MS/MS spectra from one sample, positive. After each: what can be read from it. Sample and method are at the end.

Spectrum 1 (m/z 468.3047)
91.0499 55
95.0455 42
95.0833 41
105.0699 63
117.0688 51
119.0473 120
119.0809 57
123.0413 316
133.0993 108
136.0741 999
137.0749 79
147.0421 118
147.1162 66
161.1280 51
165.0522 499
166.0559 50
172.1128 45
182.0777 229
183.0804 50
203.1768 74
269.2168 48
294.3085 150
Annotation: Low-mass fragments fit 147.1162 C11H15+, 119.0809 C4H11N2O2+, 105.0699 C8H9+. Retention 7.5 min.

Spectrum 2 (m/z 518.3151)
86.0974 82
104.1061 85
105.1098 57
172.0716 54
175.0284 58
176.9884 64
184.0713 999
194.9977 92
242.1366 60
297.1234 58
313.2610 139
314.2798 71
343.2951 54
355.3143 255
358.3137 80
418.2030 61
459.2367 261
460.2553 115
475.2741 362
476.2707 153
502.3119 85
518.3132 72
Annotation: Precursor loses C3H6 to 476.2707. Low-mass fragments fit 104.1061 C5H14NO+, 86.0974 C5H12N+. Retention 7.6 min.

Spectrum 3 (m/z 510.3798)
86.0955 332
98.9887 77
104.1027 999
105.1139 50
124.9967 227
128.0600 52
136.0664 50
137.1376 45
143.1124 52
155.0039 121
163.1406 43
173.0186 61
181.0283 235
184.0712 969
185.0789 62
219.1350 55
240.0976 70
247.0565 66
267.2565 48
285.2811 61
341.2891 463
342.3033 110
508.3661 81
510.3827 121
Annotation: Low-mass fragments fit 105.1139 C3H13N4+, 86.0955 C5H12N+. Retention 7.6 min.

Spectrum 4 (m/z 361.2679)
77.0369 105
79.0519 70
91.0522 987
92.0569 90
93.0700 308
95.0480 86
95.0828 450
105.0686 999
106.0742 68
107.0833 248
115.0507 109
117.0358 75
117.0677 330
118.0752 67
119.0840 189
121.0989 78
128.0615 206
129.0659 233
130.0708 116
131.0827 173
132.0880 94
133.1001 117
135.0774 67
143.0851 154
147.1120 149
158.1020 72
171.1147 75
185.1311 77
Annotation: Low-mass fragments fit 147.1120 C6H15N2O2+, 143.0851 C11H11+, 93.0700 C7H9+. Retention 7.7 min.

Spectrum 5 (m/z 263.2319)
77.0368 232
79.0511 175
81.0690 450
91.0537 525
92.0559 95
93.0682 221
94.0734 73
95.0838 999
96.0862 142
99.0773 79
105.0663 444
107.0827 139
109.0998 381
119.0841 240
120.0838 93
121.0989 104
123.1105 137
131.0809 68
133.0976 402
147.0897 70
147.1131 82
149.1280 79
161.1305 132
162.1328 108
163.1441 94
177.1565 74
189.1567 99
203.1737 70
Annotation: No confident match or formula. Retention 7.8 min.

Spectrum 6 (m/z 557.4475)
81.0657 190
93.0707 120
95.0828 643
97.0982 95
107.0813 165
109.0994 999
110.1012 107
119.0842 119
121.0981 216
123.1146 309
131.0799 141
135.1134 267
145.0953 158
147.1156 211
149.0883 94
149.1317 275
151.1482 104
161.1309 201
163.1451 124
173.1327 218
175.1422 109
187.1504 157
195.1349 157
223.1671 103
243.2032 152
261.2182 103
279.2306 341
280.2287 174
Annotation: Low-mass fragments fit 173.1327 C13H17+, 151.1482 C11H19+, 149.1317 C11H17+, 93.0707 C7H9+. Retention 7.9 min.

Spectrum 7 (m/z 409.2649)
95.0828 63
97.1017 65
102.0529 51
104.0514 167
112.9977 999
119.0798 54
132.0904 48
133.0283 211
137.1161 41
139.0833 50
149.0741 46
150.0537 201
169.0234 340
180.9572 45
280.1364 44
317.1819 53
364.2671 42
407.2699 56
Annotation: Low-mass fragments fit 169.0234 C6H5N2O4+, 97.1017 C7H13+. Retention 8.0 min.

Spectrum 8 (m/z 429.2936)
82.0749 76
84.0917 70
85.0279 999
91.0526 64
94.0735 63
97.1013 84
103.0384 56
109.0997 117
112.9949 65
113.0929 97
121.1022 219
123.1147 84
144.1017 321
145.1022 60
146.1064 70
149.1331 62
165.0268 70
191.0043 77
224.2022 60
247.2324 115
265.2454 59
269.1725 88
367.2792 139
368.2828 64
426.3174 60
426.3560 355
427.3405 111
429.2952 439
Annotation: Low-mass fragments fit 149.1331 C11H17+, 103.0384 C4H7O3+, 97.1013 C7H13+, 85.0279 C4H5O2+. Retention 8.3 min.

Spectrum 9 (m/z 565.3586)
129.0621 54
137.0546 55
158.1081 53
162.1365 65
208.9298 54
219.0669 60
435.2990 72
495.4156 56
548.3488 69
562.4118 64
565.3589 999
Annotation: Likely formula C29H54N2O5S ([M+Na]+, ion C29H54N2NaO5S+). Another ion of the same compound would help confirm this. (p = 0.81). Retention 8.5 min.
Annotated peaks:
- 129.0621 = C3H10N2NaO2+
- 137.0546 = C3H9N2O4+
- 158.1081 = C12H14+•
- 565.3589 = C29H54N2NaO5S+ (precursor)

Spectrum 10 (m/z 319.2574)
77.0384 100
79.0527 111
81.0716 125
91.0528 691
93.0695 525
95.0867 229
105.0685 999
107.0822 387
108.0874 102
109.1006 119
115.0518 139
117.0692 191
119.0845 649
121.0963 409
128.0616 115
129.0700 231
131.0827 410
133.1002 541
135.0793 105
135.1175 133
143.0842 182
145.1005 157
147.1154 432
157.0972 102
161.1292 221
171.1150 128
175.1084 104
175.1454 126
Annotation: Low-mass fragments fit 121.0963 C4H13N2O2+, 117.0692 C9H9+, 109.1006 C8H13+, 93.0695 C7H9+, 77.0384 C6H5+. Retention 9.1 min.

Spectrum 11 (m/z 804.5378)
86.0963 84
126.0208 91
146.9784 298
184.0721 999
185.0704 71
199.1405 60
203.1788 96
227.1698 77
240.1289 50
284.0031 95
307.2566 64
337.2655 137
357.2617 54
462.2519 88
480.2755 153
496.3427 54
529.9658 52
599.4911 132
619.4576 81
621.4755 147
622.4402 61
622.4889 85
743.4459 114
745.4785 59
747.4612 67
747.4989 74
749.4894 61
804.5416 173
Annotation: [M+H]+ of C42H78NO11P; a weak lead is CCCCCCCCCCCCCCCC(=O)OCC(COP(=O)([O-])OCC[N+](C)(C)C)OC(=O)CC=CCC1C(O)CC(O)C1C=CC(O)CCCCC or something close to it. (p = 0.50). Retention 9.3 min.
Annotated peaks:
- 86.0963 = C5H12N+
- 146.9784 = C3HNO6+•
- 184.0721 = C5H15NO4P+
- 203.1788 = C15H23+
- 357.2617 = C20H37O5+
- 619.4576 = C37H63O7+ (C5H16NO4P lost)
- 622.4402 = C32H65NO8P+ (C10H14O3 lost)
- 749.4894 = C39H74O11P+ (C3H5N lost)
- 804.5416 = C42H79NO11P+ (precursor)

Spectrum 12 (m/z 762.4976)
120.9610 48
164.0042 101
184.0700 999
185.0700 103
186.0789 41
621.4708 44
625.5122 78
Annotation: Best ion formula, uncertain: C41H74NNaO8P+. (p = 0.87). Retention 9.7 min.
Annotated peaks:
- 625.5122 = C39H70NaO4+ (C2H4NO4P lost)

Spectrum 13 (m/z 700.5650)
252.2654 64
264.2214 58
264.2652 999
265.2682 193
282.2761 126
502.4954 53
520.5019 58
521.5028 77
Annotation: Best ion formula, uncertain: C40H78NO8+. A better scan would help confirm this. Some main peaks are unassigned, so the spectrum may be mixed. Retention 10.6 min.

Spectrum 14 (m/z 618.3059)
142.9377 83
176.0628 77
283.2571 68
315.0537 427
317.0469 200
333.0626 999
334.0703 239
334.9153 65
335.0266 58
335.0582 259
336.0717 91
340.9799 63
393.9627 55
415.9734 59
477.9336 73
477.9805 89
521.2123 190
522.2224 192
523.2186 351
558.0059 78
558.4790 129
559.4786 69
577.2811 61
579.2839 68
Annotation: Tentative formulas, best first: C36H44NO8+ 0.11. Retention 11.0 min.

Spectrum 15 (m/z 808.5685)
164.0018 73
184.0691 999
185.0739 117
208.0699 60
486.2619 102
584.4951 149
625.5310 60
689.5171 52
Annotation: Best ion formula, uncertain: C42H83NO11P+. Retention 11.1 min.

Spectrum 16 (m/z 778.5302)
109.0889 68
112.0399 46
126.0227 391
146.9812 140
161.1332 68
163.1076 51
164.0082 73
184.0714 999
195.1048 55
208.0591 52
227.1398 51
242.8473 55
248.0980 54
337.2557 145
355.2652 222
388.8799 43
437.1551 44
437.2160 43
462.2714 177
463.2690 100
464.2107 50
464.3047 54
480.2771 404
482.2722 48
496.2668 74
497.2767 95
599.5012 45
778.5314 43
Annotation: Best ion formula, uncertain: C44H77NO8P+. A better scan would help confirm this. (p = 0.68). Retention 13.2 min.
Annotated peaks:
- 112.0399 = C5H6NO2+
- 161.1332 = C12H17+
- 184.0714 = C9H12O4+•
- 208.0591 = C10H10NO4+
- 227.1398 = C9H24O4P+
- 355.2652 = C24H35O2+
- 599.5012 = C39H67O4+ (C5H10NO4P lost)
- 778.5314 = C44H77NO8P+ (precursor)

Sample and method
Source: Mus musculus
Acquired on: maXis
Preparation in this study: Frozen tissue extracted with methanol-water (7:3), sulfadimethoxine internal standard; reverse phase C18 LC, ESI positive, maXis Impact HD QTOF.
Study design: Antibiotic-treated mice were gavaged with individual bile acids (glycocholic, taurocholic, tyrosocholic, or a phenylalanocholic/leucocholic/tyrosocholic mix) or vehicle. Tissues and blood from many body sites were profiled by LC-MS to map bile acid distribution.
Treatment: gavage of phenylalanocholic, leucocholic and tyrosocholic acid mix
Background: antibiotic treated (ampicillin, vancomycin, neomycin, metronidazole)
Health: healthy
Method: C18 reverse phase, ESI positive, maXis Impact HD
Extract: methanol-water (7:3)
Material: duodenum
Data set: Antibiotic Mice All Tissue
Accession: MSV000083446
